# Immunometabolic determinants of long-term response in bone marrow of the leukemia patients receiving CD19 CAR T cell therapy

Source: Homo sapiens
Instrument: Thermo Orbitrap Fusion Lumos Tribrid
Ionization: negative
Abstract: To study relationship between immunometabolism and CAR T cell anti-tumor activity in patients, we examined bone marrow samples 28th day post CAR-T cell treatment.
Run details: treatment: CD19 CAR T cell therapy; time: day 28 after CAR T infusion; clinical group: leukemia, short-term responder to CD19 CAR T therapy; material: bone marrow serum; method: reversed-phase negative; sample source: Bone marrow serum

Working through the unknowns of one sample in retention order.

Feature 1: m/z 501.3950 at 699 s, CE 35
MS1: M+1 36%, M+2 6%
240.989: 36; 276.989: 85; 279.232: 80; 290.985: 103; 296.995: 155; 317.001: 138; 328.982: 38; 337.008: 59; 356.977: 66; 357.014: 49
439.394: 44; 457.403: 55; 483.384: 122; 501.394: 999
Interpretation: Tentative composition C32H53O4-.

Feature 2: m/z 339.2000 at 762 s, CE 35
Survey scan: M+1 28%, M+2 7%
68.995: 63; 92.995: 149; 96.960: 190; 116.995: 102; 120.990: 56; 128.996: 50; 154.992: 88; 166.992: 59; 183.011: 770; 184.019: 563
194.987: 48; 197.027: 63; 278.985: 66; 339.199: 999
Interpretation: Tentative composition C19H31O3S-. Class: Benzene and substituted derivatives.
Chance of each structure for C19H32O3S [M-H]-: 4-tridecylbenzenesulfonic acid, CCCCCCCCCCCCCc1ccc(S(=O)(=O)O)cc1, p=0.31; other, p=0.69
Annotated peaks: m/z 183.011 C8H7O3S-; m/z 184.019 C8H8O3S-•; m/z 197.027 C9H9O3S-; m/z 339.199 C19H31O3S- precursor

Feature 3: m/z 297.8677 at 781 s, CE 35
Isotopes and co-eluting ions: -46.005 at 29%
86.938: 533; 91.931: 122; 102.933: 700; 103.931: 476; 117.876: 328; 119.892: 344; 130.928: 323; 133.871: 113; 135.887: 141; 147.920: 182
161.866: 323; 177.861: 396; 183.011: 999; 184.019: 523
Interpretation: Likely inorganic or metal-containing ion.

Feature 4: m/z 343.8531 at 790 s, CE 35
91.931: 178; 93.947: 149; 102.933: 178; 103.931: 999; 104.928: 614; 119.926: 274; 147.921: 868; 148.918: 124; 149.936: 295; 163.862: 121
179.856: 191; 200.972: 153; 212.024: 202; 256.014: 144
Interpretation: Likely inorganic or metal-containing ion. The spectrum may be mixed.

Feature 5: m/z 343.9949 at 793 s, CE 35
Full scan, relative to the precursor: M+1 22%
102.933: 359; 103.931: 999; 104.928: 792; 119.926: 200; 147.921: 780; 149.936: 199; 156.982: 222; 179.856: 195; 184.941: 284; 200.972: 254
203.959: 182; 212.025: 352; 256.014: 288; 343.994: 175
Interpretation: Likely inorganic or metal-containing ion.

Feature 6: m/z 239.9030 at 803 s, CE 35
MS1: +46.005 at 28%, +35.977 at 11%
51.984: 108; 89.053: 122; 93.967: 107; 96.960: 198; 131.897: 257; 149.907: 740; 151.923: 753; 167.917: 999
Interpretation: Likely inorganic or metal-containing ion.

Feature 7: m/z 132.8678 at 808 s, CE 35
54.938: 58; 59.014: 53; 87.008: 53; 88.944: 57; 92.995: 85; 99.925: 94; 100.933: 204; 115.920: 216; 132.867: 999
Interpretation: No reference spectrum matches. Formula: undetermined.

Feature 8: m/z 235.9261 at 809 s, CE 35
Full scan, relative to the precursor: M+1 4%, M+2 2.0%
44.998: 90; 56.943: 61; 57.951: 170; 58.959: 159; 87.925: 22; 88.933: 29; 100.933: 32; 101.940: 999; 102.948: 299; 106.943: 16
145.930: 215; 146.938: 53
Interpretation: Likely inorganic or metal-containing ion.

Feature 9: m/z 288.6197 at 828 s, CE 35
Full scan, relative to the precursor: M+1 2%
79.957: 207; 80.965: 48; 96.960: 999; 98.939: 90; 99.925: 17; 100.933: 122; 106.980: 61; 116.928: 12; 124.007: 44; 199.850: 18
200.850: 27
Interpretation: Likely multiply charged ion. Another ion of the same compound would help confirm this.

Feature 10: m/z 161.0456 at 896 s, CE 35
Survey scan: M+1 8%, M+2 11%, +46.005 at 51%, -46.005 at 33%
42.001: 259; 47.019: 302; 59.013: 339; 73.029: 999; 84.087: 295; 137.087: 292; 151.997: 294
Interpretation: Composition C6H9O5-; not identified further. Much of the strong signal is not assigned to this ion.
